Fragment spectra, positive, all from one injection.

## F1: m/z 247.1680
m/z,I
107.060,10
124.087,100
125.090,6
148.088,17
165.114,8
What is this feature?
Tentative composition C12H19N6+. Confidence 0.74. It comes off at 31 s.

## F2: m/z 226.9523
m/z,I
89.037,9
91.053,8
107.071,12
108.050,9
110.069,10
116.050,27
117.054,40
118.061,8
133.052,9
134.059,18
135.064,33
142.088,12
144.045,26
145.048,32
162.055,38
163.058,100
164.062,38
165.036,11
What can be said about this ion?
No confident formula. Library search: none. It comes off at 31 s.

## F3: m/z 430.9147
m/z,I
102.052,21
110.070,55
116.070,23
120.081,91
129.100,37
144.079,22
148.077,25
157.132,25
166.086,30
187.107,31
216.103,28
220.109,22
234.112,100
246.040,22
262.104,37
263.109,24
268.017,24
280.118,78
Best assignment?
Low-mass fragments fit 120.081 C8H10N+, 116.070 C5H10NO2+. No confident formula. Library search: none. It comes off at 32 s.

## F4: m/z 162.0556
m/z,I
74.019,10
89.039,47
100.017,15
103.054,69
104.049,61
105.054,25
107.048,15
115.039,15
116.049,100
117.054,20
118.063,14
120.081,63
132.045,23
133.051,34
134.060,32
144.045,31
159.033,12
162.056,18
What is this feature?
Neutral losses: H2O to 144.045, CO to 134.060, CH2O to 132.045, CH2O2 to 116.049. Ion C9H8NO2+, likely [M+H]+ of C9H7NO2; structure open. Confidence 0.86. It comes off at 33 s.
Possible structures for C9H7NO2 [M+H]+ (probability): Jineol, Oc1cnc2c(O)cccc2c1 0.06; 2-oxo-1,3-dihydroindole-3-carbaldehyde, O=CC1C(=O)Nc2ccccc21 0.04; something else 0.90

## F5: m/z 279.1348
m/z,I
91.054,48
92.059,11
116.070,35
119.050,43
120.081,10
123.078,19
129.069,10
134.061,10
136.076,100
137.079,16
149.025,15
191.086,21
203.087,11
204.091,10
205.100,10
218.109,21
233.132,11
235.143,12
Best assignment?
Ion C14H19N2O4+, likely [M+H]+ of C14H18N2O4; structure open. Class: Carboxylic acids and derivatives. Confidence 0.84. It comes off at 39 s.

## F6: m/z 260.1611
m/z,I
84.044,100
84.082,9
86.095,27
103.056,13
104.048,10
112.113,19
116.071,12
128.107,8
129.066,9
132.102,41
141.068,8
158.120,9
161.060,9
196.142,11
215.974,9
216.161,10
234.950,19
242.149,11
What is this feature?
Tentative composition C11H22N3O4+. Class: Carboxylic acids and derivatives. Confidence 0.54. It comes off at 40 s.

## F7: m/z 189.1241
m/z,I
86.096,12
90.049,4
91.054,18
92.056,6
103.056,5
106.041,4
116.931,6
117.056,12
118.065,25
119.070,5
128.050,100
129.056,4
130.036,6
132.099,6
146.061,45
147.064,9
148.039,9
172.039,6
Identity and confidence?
Ion formula C8H17N2O3+; adduct and structure open. A better scan would help confirm this. Much of the strong signal is not assigned to this ion. It comes off at 41 s.

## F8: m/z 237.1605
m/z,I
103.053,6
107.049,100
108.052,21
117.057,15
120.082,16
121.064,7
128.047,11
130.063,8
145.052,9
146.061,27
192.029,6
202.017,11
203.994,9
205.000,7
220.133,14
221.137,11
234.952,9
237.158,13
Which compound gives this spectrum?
Neutral losses: NH3 to 220.133. Fragments: 220.133 C13H18NO2+, 121.064 C8H9O+, 120.082 C8H10N+, 107.049 C7H7O+, 103.053 C8H7+. Tentative composition C13H21N2O2+. Confidence 0.79. It comes off at 41 s.
Possible structures for C13H20N2O2 [M+H]+ (probability): N-(4-aminobutyl)-3-(4-hydroxyphenyl)propanimidic acid, NCCCCNC(=O)CCc1ccc(O)cc1 0.16; N-(3-aminopropyl)-2-(4-ethoxyphenyl)acetamide, CCOc1ccc(CC(=O)NCCCN)cc1 0.08; NCCCCCNC(=O)Cc1ccc(O)cc1 (in silico) 0.03; something else 0.73

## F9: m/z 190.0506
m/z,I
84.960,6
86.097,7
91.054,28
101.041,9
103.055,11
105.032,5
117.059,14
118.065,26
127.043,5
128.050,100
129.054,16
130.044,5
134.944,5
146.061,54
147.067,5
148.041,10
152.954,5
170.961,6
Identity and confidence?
Neutral losses: CO2 to 146.061. Ion C10H8NO3+, likely [M+H]+ of C10H7NO3; structure open. A better scan would help confirm this. Confidence 0.86. It comes off at 42 s.

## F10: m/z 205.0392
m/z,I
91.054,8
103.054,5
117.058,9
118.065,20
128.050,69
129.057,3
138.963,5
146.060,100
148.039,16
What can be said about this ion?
Low-mass fragments fit 128.050 C9H6N+, 103.054 C8H7+. No confident formula. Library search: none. It comes off at 44 s.

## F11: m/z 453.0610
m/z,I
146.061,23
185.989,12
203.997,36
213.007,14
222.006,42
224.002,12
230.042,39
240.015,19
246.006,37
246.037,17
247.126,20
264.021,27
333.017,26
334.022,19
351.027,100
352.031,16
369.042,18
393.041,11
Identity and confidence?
Neutral losses: C2H4O2 to 393.041. No confident formula. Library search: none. It comes off at 46 s.

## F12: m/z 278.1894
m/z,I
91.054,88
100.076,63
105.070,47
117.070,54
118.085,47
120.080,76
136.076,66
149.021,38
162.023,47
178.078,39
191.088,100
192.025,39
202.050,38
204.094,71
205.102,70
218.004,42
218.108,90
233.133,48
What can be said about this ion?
Neutral losses: C2H7N to 233.133. Ion formula C20H24N+; adduct and structure open. Much of the strong signal is not assigned to this ion. It comes off at 49 s.

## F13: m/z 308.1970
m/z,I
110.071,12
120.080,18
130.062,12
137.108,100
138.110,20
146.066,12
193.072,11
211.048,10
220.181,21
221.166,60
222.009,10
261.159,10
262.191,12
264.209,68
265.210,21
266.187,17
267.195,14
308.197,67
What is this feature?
Neutral losses: C2H2O to 266.187, CO2 to 264.209, CH2O2 to 262.191. Fragments: 264.209 C15H26N3O+, 221.166 C13H21N2O+, 220.181 C13H22N3+, 137.108 C8H13N2+. Ion C16H26N3O3+, likely [M+H]+ of C16H25N3O3; structure open. Confidence 0.80. It comes off at 51 s.

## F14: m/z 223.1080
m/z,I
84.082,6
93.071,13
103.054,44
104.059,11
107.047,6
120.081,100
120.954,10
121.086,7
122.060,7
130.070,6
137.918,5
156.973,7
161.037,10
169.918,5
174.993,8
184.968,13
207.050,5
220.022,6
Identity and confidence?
Ion C11H15N2O3+, likely [M+H]+ of C11H14N2O3; structure open. Class: Carboxylic acids and derivatives. Confidence 0.87. It comes off at 53 s.

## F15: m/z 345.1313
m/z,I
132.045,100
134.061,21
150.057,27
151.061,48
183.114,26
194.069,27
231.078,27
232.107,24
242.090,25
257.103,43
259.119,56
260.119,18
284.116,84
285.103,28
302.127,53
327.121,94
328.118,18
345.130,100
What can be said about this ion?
Neutral losses: H2O to 327.121, HNCO to 302.127. No confident formula. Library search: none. It comes off at 56 s.

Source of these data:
Source: Mus musculus
Acquired on: maXis
Sample: method: C18 reverse phase, positive ESI LC-MS/MS; material: feces; time: day after treatment: d8; treatment stage: Post-treatment; treatment: pHMO in drinking water
Tags: Metabolomics
